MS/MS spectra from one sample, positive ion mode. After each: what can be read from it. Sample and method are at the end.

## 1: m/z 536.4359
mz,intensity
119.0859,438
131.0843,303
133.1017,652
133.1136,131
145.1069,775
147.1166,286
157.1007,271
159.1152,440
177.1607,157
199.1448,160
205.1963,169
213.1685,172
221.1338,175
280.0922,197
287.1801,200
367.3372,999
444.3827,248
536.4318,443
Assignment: Low-mass fragments fit 157.1007 C12H13+, 147.1166 C11H15+, 133.1017 C10H13+, 119.0859 C9H11+. Formula: undetermined. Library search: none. Elutes at 565 s.

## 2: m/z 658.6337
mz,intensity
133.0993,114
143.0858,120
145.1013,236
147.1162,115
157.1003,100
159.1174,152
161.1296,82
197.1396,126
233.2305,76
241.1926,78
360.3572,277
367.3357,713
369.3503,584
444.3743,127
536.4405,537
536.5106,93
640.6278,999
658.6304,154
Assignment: Low-mass fragments fit 159.1174 C12H15+, 147.1162 C11H15+, 145.1013 C11H13+, 143.0858 C11H11+. Formula: undetermined. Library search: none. Elutes at 565 s.

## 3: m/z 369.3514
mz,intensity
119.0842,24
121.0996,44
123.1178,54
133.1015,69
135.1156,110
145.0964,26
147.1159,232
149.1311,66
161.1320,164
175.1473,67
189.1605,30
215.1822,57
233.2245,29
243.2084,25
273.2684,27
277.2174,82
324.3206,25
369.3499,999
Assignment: The ion is C27H45+. A better scan would help confirm this. Elutes at 568 s.

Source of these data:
Species: Homo sapiens
Material: plasma
Project: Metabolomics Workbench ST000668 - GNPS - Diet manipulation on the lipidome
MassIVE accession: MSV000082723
